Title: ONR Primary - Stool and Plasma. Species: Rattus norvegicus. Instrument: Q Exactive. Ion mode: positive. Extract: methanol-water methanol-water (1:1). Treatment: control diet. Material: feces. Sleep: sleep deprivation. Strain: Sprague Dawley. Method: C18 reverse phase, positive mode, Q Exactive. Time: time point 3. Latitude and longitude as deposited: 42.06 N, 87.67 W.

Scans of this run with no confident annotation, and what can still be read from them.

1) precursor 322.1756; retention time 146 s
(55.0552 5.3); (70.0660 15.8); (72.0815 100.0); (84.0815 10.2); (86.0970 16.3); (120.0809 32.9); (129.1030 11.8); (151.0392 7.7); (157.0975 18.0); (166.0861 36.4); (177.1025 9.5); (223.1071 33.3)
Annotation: [M+H]+ of C16H23N3O4; a weak lead is Val-Gly-Phe, CC(C)C(N)C(=O)NCC(=O)NC(Cc1ccccc1)C(=O)O or something close to it. Likely class: Polypeptides. (p = 0.66).
Structure candidates for C16H23N3O4 [M+H]+, most likely first: Val-Gly-Phe, CC(C)C(N)C(=O)NCC(=O)NC(Cc1ccccc1)C(=O)O (66%) | not listed (34%)
Assigned peaks: 55.0552 = C4H7+ | 70.0660 = C4H8N+ | 72.0815 = C4H10N+ | 84.0815 = C5H10N+ | 86.0970 = C5H12N+ | 120.0809 = C8H10N+ | 129.1030 = C6H13N2O+ | 151.0392 = C8H7O3+ | 157.0975 = C7H13N2O2+ | 166.0861 = C9H12NO2+ | 177.1025 = C10H13N2O+

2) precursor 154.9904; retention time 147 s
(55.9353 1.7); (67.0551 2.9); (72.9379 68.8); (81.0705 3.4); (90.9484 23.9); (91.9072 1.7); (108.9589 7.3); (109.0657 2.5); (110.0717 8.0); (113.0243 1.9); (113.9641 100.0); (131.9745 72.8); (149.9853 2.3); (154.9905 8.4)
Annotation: Reads as inorganic or metal-containing ion. (p = 0.80)

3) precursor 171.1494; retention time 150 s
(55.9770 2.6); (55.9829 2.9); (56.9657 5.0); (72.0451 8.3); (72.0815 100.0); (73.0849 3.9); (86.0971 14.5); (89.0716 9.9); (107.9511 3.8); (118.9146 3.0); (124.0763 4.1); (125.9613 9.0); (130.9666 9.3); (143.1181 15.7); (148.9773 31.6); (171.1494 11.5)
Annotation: Ion C9H19N2O+, likely [M+H]+ of C9H18N2O; structure open. A better scan would help confirm this. (p = 0.84).
Structure candidates for C9H18N2O [M+H]+, most likely first: CC(C)C(N)C(=O)N1CCCC1 (12%) | not listed (88%)
Assigned peaks: 72.0451 = C3H6NO+ | 72.0815 = C4H10N+ | 86.0971 = C5H12N+ | 89.0716 = C3H9N2O+ | 143.1181 = C7H15N2O+ | 171.1494 = C9H19N2O+ precursor

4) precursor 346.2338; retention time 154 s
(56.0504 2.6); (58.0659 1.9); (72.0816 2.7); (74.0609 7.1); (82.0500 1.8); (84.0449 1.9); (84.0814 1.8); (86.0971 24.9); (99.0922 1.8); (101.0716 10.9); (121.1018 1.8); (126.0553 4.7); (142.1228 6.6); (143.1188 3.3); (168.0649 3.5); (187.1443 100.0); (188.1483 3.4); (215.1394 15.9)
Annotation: [M+H]+ of C16H31N3O5; a weak lead is Thr-Leu-Ile, CCC(C)C(NC(=O)C(CC(C)C)NC(=O)C(N)C(C)O)C(=O)O or something close to it. Likely class: Polypeptides. (p = 0.52).
Structure candidates for C16H31N3O5 [M+H]+, most likely first: Thr-Ile-Ile, CCC(C)C(NC(=O)C(NC(=O)C(N)C(C)O)C(C)CC)C(=O)O (13%) | Thr-Ile-Leu, CCC(C)C(NC(=O)C(N)C(C)O)C(=O)NC(CC(C)C)C(=O)O (7%) | Thr-Leu-Ile, CCC(C)C(NC(=O)C(CC(C)C)NC(=O)C(N)C(C)O)C(=O)O (5%) | not listed (75%)
Assigned peaks: 74.0609 = C3H8NO+ | 86.0971 = C5H12N+ | 101.0716 = C4H9N2O+ | 126.0553 = C6H8NO2+ | 142.1228 = C8H16NO+ | 187.1443 = C9H19N2O2+ | 215.1394 = C10H19N2O3+

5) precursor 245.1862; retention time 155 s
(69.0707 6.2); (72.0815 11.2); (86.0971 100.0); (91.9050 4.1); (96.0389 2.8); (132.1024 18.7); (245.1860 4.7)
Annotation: [M+H]+ of C12H24N2O3; a weak lead is H-Leu-Ile-OH, CCC(C)C(NC(=O)C(N)CC(C)C)C(=O)O or something close to it. Likely class: Carboxylic acids and derivatives. (p = 0.52).
Structure candidates for C12H24N2O3 [M+H]+, most likely first: Isoleucylisoleucine, CCC(C)C(N)C(=O)NC(C(=O)O)C(C)CC (6%) | Leucylleucine, CC(C)CC(N)C(=O)NC(CC(C)C)C(=O)O (5%) | H-Leu-Ile-OH, CCC(C)C(NC(=O)C(N)CC(C)C)C(=O)O (5%) | H-Ile-Leu-OH, CCC(C)C(N)C(=O)NC(CC(C)C)C(=O)O (4%) | not listed (80%)
Assigned peaks: 69.0707 = C5H9+ | 72.0815 = C4H10N+ | 86.0971 = C5H12N+ | 132.1024 = C6H14NO2+ | 245.1860 = C12H25N2O3+ precursor

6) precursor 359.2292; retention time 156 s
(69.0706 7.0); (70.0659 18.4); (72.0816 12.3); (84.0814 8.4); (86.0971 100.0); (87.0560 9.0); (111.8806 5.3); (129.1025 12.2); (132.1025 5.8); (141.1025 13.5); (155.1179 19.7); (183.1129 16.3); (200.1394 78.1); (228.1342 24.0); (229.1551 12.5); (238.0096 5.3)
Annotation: [M+H]+ of C16H30N4O5; a weak lead is Asn-Ile-Leu, CCC(C)C(NC(=O)C(N)CC(N)=O)C(=O)NC(CC(C)C)C(=O)O or something close to it. (p = 0.52).
Assigned peaks: 69.0706 = C5H9+ | 70.0659 = C4H8N+ | 72.0816 = C4H10N+ | 84.0814 = C5H10N+ | 86.0971 = C5H12N+ | 87.0560 = C3H7N2O+ | 129.1025 = C6H13N2O+ | 132.1025 = C6H14NO2+ | 141.1025 = C7H13N2O+ | 155.1179 = C8H15N2O+ | 183.1129 = C9H15N2O2+ | 200.1394 = C9H18N3O2+ | 228.1342 = C10H18N3O3+ | 229.1551 = C11H21N2O3+

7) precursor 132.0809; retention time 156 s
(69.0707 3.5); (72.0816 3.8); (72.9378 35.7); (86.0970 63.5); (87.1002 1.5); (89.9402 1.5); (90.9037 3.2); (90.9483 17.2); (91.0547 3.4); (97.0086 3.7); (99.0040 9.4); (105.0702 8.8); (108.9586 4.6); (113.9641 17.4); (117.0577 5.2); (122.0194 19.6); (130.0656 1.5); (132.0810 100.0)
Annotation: Tentative composition C9H10N+. Much of the strong signal is not assigned to this ion.

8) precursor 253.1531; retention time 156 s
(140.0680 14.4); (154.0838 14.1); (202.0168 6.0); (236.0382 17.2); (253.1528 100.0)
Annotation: Tentative composition C11H22N2NaO3+. (p = 0.60).
Assigned peaks: 140.0680 = C5H11NNaO2+ | 154.0838 = C6H13NNaO2+ | 253.1528 = C11H22N2NaO3+ precursor

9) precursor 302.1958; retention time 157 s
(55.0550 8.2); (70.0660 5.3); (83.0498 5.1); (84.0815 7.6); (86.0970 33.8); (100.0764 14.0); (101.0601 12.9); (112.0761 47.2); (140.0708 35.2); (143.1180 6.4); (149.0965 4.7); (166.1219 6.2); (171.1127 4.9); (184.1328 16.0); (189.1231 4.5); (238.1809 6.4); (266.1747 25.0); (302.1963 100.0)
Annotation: Ion C15H28NO5+, likely [M+H]+ of C15H27NO5; structure open. (p = 0.90).
Assigned peaks: 55.0550 = C4H7+ | 70.0660 = C4H8N+ | 83.0498 = C5H7O+ | 84.0815 = C5H10N+ | 86.0970 = C5H12N+ | 100.0764 = C5H10NO+ | 101.0601 = C5H9O2+ | 112.0761 = C6H10NO+ | 140.0708 = C7H10NO2+ | 149.0965 = C10H13O+ | 184.1328 = C10H18NO2+ | 238.1809 = C14H24NO2+ | 266.1747 = C15H24NO3+ | 302.1963 = C15H28NO5+ precursor

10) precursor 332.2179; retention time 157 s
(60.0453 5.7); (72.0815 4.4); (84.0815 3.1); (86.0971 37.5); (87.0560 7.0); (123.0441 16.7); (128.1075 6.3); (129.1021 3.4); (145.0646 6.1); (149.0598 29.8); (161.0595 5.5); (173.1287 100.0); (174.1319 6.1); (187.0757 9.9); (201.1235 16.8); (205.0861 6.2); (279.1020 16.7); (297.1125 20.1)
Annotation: [M+H]+ of C15H29N3O5; a weak lead is Ser-Ile-Ile, CCC(C)C(NC(=O)C(NC(=O)C(N)CO)C(C)CC)C(=O)O or something close to it. Likely class: Carboxylic acids and derivatives. (p = 0.51).
Structure candidates for C15H29N3O5 [M+H]+, most likely first: Ser-Ile-Ile, CCC(C)C(NC(=O)C(NC(=O)C(N)CO)C(C)CC)C(=O)O (9%) | Ser-Leu-Leu, CC(C)CC(NC(=O)C(CC(C)C)NC(=O)C(N)CO)C(=O)O (4%) | Ser-Ile-Leu, CCC(C)C(NC(=O)C(N)CO)C(=O)NC(CC(C)C)C(=O)O (3%) | not listed (84%)
Assigned peaks: 60.0453 = C2H6NO+ | 72.0815 = C4H10N+ | 86.0971 = C5H12N+ | 87.0560 = C3H7N2O+ | 123.0441 = C7H7O2+ | 128.1075 = C7H14NO+ | 145.0646 = C10H9O+ | 149.0598 = C9H9O2+ | 161.0595 = C10H9O2+ | 173.1287 = C8H17N2O2+ | 201.1235 = C9H17N2O3+

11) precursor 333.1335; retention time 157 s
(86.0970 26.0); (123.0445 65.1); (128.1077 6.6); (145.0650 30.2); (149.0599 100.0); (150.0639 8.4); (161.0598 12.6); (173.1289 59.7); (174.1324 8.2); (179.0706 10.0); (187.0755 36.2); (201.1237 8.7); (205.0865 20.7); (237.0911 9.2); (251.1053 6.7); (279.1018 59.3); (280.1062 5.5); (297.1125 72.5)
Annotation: Mass differences fit 2 H2O to 297.1125, 3 H2O to 279.1018, C6H10O4 to 187.0755. Low-mass fragments fit 173.1289 C8H17N2O2+, 128.1077 C7H14NO+, 123.0445 C7H7O2+, 86.0970 C5H12N+. Often a marker: 86.0970 (leucine or isoleucine immonium); isomers are possible.

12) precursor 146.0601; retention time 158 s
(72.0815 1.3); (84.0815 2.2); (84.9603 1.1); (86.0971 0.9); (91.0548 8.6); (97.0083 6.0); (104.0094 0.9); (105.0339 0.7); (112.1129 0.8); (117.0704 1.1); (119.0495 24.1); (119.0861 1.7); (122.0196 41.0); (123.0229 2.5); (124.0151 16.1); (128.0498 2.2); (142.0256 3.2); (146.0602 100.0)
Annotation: Ion formula C9H8NO+; adduct and structure open.

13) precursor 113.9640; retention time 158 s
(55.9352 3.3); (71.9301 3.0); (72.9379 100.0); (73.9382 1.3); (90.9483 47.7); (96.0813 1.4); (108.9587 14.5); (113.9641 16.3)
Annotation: Likely iron adduct ion: FeC2H4NO+. (p = 0.97)

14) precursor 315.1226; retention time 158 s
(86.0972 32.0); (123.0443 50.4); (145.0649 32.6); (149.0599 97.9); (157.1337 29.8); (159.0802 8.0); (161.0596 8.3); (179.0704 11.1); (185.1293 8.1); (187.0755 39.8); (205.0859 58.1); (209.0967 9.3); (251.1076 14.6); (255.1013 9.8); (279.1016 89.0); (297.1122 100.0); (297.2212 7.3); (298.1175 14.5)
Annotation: Mass differences fit H2O to 297.1122, 2 H2O to 279.1016, CH2O2 + H2O to 251.1076. Low-mass fragments fit 157.1337 C8H17N2O+, 123.0443 C7H7O2+.

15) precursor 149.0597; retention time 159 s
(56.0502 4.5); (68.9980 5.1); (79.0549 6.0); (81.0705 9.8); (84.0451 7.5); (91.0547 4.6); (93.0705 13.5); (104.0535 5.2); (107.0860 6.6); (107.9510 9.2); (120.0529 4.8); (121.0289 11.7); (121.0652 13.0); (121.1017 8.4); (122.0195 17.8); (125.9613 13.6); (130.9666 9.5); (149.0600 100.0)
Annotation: Ion formula C9H9O2+; adduct and structure open. Possibly formed in the source.

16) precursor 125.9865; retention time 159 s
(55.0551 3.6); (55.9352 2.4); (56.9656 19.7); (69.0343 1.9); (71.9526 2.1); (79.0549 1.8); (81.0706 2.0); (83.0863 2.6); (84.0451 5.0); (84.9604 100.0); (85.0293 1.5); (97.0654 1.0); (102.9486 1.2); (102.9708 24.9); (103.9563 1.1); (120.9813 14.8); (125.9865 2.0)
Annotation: Likely calcium adduct ion: CaC3H4NO2+. (p = 0.65)

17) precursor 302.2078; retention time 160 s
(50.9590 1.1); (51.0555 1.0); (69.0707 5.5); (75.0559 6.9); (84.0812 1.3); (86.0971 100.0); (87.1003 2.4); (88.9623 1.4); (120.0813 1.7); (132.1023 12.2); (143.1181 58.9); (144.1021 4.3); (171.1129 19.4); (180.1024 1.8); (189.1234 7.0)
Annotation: [M+H]+ of C14H27N3O4; a weak lead is Gly-Leu-Ile, CCC(C)C(NC(=O)C(CC(C)C)NC(=O)CN)C(=O)O or something close to it. (p = 0.50).
Structure candidates for C14H27N3O4 [M+H]+, most likely first: Gly-Ile-Ile, CCC(C)C(NC(=O)C(NC(=O)CN)C(C)CC)C(=O)O (17%) | Gly-Leu-Ile, CCC(C)C(NC(=O)C(CC(C)C)NC(=O)CN)C(=O)O (5%) | Gly-Ile-Leu, CCC(C)C(NC(=O)CN)C(=O)NC(CC(C)C)C(=O)O (4%) | not listed (74%)
Assigned peaks: 69.0707 = C5H9+ | 75.0559 = C2H7N2O+ | 86.0971 = C5H12N+ | 132.1023 = C6H14NO2+ | 143.1181 = C7H15N2O+ | 144.1021 = C7H14NO2+ | 171.1129 = C8H15N2O2+ | 189.1234 = C8H17N2O3+

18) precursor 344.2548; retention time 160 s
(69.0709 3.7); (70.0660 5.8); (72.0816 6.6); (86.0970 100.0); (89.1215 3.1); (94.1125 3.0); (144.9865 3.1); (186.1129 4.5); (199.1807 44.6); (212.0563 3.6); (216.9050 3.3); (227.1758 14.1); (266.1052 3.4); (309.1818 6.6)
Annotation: [M+H]+ of C17H33N3O4; a weak lead is Leu-Ile-Val, CCC(C)C(NC(=O)C(N)CC(C)C)C(=O)NC(C(=O)O)C(C)C or something close to it. (p = 0.52).
Structure candidates for C17H33N3O4 [M+H]+, most likely first: Ile-Ile-Val, CCC(C)C(N)C(=O)NC(C(=O)NC(C(=O)O)C(C)C)C(C)CC (18%) | Leu-Ile-Val, CCC(C)C(NC(=O)C(N)CC(C)C)C(=O)NC(C(=O)O)C(C)C (7%) | Ile-Leu-Val, CCC(C)C(N)C(=O)NC(CC(C)C)C(=O)NC(C(=O)O)C(C)C (7%) | Leu-Leu-Val, CC(C)CC(N)C(=O)NC(CC(C)C)C(=O)NC(C(=O)O)C(C)C (5%) | not listed (63%)
Assigned peaks: 70.0660 = C4H8N+ | 72.0816 = C4H10N+ | 86.0970 = C5H12N+ | 186.1129 = C9H16NO3+ | 199.1807 = C11H23N2O+ | 227.1758 = C12H23N2O2+

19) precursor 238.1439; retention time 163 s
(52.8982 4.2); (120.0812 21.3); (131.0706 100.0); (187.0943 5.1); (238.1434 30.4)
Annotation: Ion C13H20NO3+, likely [M+H]+ of C13H19NO3; structure open. (p = 0.70).
Structure candidates for C13H19NO3 [M+H]+, most likely first: CCC(=O)OCC(O)CNc1cccc(C)c1 (in silico) (20%) | not listed (80%)
Assigned peaks: 120.0812 = C8H10N+ | 131.0706 = C6H11O3+ | 238.1434 = C13H20NO3+ precursor

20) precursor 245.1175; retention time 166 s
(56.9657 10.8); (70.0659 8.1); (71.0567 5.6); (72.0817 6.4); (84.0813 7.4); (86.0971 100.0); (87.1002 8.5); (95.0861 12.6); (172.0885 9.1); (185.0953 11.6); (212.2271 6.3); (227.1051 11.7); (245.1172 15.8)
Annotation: Low-mass fragments fit 95.0861 C7H11+, 86.0971 C5H12N+, 84.0813 C5H10N+. Often a marker: 86.0971 (leucine or isoleucine immonium); isomers are possible.

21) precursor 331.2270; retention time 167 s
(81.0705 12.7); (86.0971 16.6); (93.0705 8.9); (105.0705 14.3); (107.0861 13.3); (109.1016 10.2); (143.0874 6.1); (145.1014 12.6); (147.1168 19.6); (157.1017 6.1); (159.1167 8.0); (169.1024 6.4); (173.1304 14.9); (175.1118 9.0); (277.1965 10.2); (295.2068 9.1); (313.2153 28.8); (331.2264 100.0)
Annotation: Mass differences fit 2 H2O to 295.2068, 3 H2O to 277.1965. Low-mass fragments fit 157.1017 C12H13+, 147.1168 C11H15+, 145.1014 C11H13+, 109.1016 C8H13+, 107.0861 C8H11+, 105.0705 C8H9+, 93.0705 C7H9+, 86.0971 C5H12N+, 81.0705 C6H9+. Often a marker: 86.0971 (leucine or isoleucine immonium); isomers are possible.

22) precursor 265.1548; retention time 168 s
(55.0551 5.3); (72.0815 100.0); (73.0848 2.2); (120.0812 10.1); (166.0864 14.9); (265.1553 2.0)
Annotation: Likely Valylphenylalanine, CC(C)C(N)C(=O)NC(Cc1ccccc1)C(=O)O or a close isomer (C14H20N2O3, [M+H]+). Likely class: Carboxylic acids and derivatives. (p = 0.86).
Structure candidates for C14H20N2O3 [M+H]+, most likely first: Valylphenylalanine, CC(C)C(N)C(=O)NC(Cc1ccccc1)C(=O)O (42%) | not listed (58%)
Assigned peaks: 55.0551 = C4H7+ | 72.0815 = C4H10N+ | 120.0812 = C8H10N+ | 166.0864 = C9H12NO2+ | 265.1553 = C14H21N2O3+ precursor

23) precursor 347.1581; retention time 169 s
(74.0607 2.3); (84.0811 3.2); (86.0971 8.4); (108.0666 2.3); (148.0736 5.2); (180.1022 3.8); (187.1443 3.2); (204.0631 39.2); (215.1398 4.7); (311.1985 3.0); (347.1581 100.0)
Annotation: Low-mass fragments fit 86.0971 C5H12N+, 84.0811 C5H10N+, 74.0607 C3H8NO+. Often a marker: 86.0971 (leucine or isoleucine immonium); isomers are possible.

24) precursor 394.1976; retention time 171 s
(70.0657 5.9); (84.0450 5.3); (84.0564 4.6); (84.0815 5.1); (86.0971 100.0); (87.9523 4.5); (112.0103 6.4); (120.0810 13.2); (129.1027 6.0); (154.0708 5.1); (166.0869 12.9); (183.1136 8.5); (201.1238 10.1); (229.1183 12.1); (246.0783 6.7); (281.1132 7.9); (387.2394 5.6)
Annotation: Ion C19H28N3O6+, likely [M+H]+ of C19H27N3O6; structure open. (p = 0.97).
Structure candidates for C19H27N3O6 [M+H]+, most likely first: Ile-Asp-Phe, CCC(C)C(N)C(=O)NC(CC(=O)O)C(=O)NC(Cc1ccccc1)C(=O)O (30%) | Leu-Asp-Phe, CC(C)CC(N)C(=O)NC(CC(=O)O)C(=O)NC(Cc1ccccc1)C(=O)O (12%) | not listed (58%)
Assigned peaks: 70.0657 = C4H8N+ | 84.0450 = C4H6NO+ | 84.0564 = C3H6N3+ | 84.0815 = C5H10N+ | 86.0971 = C5H12N+ | 120.0810 = C8H10N+ | 129.1027 = C6H13N2O+ | 154.0708 = C4H12NO5+ | 166.0869 = C9H12NO2+ | 183.1136 = C9H15N2O2+ | 201.1238 = C9H17N2O3+ | 229.1183 = C10H17N2O4+ | 281.1132 = C13H17N2O5+

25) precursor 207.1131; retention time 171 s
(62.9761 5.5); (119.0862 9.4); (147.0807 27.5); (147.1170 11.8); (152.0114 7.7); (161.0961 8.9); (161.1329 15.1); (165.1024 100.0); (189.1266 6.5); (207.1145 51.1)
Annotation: Tentative composition C11H15N2O2+. (p = 0.72).
Assigned peaks: 119.0862 = C9H11+ | 147.0807 = C10H11O+ | 165.1024 = C9H13N2O+ | 207.1145 = C11H15N2O2+ precursor
